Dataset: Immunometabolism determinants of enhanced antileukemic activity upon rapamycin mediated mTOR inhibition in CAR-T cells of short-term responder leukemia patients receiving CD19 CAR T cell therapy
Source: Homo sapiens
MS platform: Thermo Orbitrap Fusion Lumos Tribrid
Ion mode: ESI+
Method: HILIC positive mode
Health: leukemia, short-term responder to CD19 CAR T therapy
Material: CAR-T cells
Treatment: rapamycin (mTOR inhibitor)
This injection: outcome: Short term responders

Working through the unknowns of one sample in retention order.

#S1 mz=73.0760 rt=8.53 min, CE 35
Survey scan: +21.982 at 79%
56.0493 | 100.0 <C3H6N+ (loss of NH3)>; 73.0758 | 67.5 <C3H9N2+ (precursor)>; 50.7250 | 14.8; 58.0524 | 9.9; 41.0259 | 8.2; 55.6690 | 3.1; 43.8077 | 3.1; 45.1477 | 3.1; 54.9454 | 3.0; 67.8125 | 2.9
Annotation: C3H9N2+; most likely C3H8N2 as [M+H]+. No structure assigned. Estimated probability 0.99.

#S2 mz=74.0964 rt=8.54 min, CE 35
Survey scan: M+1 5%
74.0962 | 100.0 <C4H12N+ (precursor)>; 46.0650 | 18.9 <C2H8N+ (loss of C2H4)>; 44.0493 | 1.0 <C2H6N+ (loss of C2H6)>; 53.0132 | 0.7; 56.0493 | 0.6
Annotation: The ion is C4H12N+. Possibly formed in the source. Estimated probability 1.00.

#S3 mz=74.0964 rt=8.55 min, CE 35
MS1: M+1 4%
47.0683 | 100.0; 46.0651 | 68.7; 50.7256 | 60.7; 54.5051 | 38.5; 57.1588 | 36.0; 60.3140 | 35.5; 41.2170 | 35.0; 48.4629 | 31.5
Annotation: The ion is C4H12N+. Possibly formed in the source. Some main peaks are unassigned, so the spectrum may be mixed.

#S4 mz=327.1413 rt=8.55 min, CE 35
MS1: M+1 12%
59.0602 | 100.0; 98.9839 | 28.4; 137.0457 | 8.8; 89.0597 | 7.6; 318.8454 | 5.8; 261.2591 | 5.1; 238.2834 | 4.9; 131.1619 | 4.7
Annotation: Formula candidates: C12H19N6O5+ (score 0.14, explains 52%). Small ions: 137.0457 C5H5N4O+, 89.0597 C4H9O2+, 59.0602 C2H7N2+.

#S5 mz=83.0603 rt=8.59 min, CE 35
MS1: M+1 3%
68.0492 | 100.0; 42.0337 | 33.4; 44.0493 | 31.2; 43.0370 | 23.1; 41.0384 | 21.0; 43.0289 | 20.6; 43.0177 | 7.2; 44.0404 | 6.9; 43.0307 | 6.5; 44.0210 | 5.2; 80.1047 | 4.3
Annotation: The ion is C4H7N2+.

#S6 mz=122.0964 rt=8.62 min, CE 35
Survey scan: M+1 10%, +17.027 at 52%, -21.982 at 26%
122.0961 | 100.0 <C8H12N+ (precursor)>; 79.0540 | 15.6 <C6H7+ (loss of C2H5N)>; 107.0728 | 8.8 <C7H9N+•>; 91.0540 | 4.8 <C7H7+ (loss of CH5N)>; 73.0543 | 4.0; 74.9599 | 3.6
Annotation: C8H12N+; most likely C8H11N as [M+H]+. No structure assigned. Estimated probability 0.76.
Candidates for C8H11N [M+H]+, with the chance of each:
- 2,4,6-Trimethylpyridine, Cc1cc(C)nc(C)c1 0.35
- 2,4-Dimethylaniline, Cc1ccc(N)c(C)c1 0.12
- 2,6-Xylidine, Cc1cccc(C)c1N 0.04
- not listed 0.49

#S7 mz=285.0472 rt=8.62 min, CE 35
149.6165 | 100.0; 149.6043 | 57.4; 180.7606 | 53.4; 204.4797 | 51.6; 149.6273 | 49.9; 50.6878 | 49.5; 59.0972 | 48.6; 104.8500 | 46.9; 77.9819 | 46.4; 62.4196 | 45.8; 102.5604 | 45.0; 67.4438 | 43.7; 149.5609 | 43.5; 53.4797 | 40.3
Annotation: Best ion formula, uncertain: C10H13N4O2S2+. This scan alone may not settle the call. Some main peaks are unassigned, so the spectrum may be mixed.

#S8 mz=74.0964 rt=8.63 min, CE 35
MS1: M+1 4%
74.0962 | 100.0 <C4H12N+ (precursor)>; 46.0650 | 18.7 <C2H8N+ (loss of C2H4)>; 44.0493 | 1.8 <C2H6N+ (loss of C2H6)>; 53.0132 | 0.7; 56.0493 | 0.6
Annotation: The ion is C4H12N+. Possibly formed in the source. Estimated probability 1.00.

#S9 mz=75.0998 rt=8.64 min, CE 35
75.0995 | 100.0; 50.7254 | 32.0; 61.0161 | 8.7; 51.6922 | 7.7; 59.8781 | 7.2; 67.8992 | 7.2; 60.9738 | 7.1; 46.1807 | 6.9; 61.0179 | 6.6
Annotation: The ion is C4H12N+. The selected precursor is its M+1 isotope peak.

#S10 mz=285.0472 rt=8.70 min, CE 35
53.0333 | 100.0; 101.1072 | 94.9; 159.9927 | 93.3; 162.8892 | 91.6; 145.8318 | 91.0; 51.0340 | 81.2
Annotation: Best ion formula, uncertain: C10H13N4O2S2+. This scan alone may not settle the call. Some main peaks are unassigned, so the spectrum may be mixed.

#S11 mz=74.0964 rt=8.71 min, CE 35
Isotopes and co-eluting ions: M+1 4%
74.0962 | 100.0 <C4H12N+ (precursor)>; 46.0650 | 19.3 <C2H8N+ (loss of C2H4)>; 44.0493 | 1.2 <C2H6N+ (loss of C2H6)>; 53.0133 | 0.8
Annotation: The ion is C4H12N+. Possibly formed in the source. Estimated probability 1.00.

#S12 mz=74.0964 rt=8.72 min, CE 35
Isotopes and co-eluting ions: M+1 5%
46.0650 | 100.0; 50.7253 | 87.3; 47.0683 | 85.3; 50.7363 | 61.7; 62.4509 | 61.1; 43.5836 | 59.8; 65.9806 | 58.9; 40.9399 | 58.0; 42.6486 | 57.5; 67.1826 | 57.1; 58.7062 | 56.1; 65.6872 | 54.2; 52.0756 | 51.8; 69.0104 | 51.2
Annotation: The ion is C4H12N+. Possibly formed in the source. Some main peaks are unassigned, so the spectrum may be mixed.

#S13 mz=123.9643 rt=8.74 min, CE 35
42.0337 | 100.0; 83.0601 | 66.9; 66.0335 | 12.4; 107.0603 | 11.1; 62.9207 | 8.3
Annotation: No confident match or formula. The spectrum may be mixed.

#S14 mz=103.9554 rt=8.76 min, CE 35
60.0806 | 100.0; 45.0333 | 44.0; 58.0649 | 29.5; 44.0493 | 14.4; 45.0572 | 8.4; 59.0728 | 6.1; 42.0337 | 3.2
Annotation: Unknown. The spectrum may be mixed.

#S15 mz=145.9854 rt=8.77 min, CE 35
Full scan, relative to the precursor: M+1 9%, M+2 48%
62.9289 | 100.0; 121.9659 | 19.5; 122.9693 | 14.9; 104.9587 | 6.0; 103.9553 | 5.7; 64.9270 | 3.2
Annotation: Likely inorganic or metal-containing ion. Estimated probability 0.80.

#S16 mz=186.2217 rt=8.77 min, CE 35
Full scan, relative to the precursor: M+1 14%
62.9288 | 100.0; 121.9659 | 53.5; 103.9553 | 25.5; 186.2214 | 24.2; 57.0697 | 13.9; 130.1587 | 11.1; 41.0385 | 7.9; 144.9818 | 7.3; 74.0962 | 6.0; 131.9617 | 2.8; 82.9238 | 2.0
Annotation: The ion is C12H28N+. Some main peaks are unassigned, so the spectrum may be mixed.

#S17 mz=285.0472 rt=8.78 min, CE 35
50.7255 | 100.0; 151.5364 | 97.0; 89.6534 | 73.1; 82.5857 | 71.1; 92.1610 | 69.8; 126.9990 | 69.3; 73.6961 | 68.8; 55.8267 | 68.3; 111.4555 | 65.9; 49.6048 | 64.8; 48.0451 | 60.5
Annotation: Best ion formula, uncertain: C10H13N4O2S2+. This scan alone may not settle the call. Some main peaks are unassigned, so the spectrum may be mixed.

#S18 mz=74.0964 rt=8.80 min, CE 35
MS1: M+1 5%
74.0962 | 100.0 <C4H12N+ (precursor)>; 46.0650 | 19.3 <C2H8N+ (loss of C2H4)>; 57.0445 | 3.3; 44.0493 | 1.1 <C2H6N+ (loss of C2H6)>; 53.0132 | 0.8; 42.0337 | 0.8
Annotation: The ion is C4H12N+. Likely class: Organonitrogen compounds. Possibly formed in the source. Estimated probability 0.94.

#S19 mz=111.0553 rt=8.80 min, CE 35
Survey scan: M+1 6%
111.0550 | 100.0 <C5H7N2O+ (precursor)>; 82.0523 | 78.1; 83.0601 | 46.9 <C4H7N2+ (loss of CO)>; 81.0447 | 10.9 <C4H5N2+ (loss of CH2O)>; 56.0493 | 10.4 <C3H6N+ (loss of C2HNO)>; 42.0337 | 9.5 <C2H4N+ (loss of C3H3NO)>; 40.9619 | 5.4; 47.9609 | 4.9; 43.0177 | 4.8 <C2H3O+ (loss of C3H4N2)>; 75.9406 | 4.4
Annotation: [M+H]+ of C5H6N2O, probably Imidazole-4-acetaldehyde, O=CCc1c[nH]cn1. Estimated probability 0.82.
Candidates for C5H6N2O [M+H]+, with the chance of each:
- Imidazole-4-acetaldehyde, O=CCc1c[nH]cn1 0.82
- not listed 0.18

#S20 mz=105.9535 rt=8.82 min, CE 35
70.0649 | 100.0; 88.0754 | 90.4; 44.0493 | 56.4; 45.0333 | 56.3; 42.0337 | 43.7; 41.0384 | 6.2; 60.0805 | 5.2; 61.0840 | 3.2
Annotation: No annotation. The spectrum may be mixed.

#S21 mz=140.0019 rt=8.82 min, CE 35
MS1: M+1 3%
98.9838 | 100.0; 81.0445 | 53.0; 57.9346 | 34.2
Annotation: Likely inorganic or metal-containing ion. This scan alone may not settle the call. Estimated probability 0.78.

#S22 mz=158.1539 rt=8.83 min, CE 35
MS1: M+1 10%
58.0649 | 100.0 <C3H8N+>; 158.1537 | 43.9 <C9H20NO+ (precursor)>; 57.0697 | 15.4 <C4H9+>; 85.0645 | 14.2 <C5H9O+ (loss of C4H11N)>; 81.0696 | 8.2 <C6H9+ (loss of C3H11NO)>; 123.1166 | 6.0 <C9H15+ (loss of H2O + NH3)>; 102.0911 | 4.3 <C5H12NO+ (loss of C4H8)>; 67.0539 | 3.9; 41.0384 | 3.0; 95.0853 | 2.4; 59.0489 | 2.3
Annotation: Tentatively 2,2,6,6-Tetramethyl-4-piperidinol, CC1(C)CC(O)CC(C)(C)N1 or a related isomer (C9H19NO, [M+H]+). Estimated probability 0.52.
Candidates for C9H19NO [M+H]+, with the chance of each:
- 2,2,6,6-Tetramethyl-4-piperidinol, CC1(C)CC(O)CC(C)(C)N1 0.44
- not listed 0.56

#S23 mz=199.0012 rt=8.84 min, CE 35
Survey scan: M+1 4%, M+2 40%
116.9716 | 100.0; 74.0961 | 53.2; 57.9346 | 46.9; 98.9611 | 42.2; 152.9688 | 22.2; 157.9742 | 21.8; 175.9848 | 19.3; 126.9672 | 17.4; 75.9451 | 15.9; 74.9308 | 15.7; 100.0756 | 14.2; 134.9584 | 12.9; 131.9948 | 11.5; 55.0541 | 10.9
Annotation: Likely inorganic or metal-containing ion. Estimated probability 0.80.

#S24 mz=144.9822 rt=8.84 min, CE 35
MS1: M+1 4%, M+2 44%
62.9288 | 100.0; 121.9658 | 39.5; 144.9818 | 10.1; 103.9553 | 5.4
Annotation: Likely inorganic or metal-containing ion. Estimated probability 0.80.

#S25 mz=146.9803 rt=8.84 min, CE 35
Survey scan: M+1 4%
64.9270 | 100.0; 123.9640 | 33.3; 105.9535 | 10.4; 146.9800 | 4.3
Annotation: Likely inorganic or metal-containing ion. Estimated probability 0.80.

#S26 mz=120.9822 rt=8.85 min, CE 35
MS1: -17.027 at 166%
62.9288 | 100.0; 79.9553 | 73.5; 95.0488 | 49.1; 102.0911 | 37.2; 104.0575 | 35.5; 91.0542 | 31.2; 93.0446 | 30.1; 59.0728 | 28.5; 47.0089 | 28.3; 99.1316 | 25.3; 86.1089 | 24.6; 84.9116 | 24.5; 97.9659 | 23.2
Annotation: Likely inorganic or metal-containing ion. This scan alone may not settle the call. Estimated probability 0.78.

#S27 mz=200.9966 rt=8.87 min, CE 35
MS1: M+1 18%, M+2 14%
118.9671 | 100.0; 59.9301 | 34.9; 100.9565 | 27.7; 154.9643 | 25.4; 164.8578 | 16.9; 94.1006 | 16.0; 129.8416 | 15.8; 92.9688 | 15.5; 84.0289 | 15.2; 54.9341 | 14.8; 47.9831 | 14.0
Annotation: Likely inorganic or metal-containing ion. Estimated probability 0.65.

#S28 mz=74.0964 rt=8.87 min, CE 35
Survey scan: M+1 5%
74.0962 | 100.0 <C4H12N+ (precursor)>; 46.0650 | 18.8 <C2H8N+ (loss of C2H4)>; 44.0494 | 1.2 <C2H6N+ (loss of C2H6)>; 56.0493 | 0.9; 53.0133 | 0.5
Annotation: The ion is C4H12N+. Possibly formed in the source. Estimated probability 1.00.

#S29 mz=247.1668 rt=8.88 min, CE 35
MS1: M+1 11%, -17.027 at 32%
124.0866 | 100.0 <C6H10N3+>; 101.8560 | 3.0; 87.9527 | 3.0; 130.1401 | 3.0; 59.9483 | 2.9; 242.2340 | 2.8; 53.0654 | 2.8
Annotation: Best ion formula, uncertain: C12H19N6+. This scan alone may not settle the call. Estimated probability 0.90.
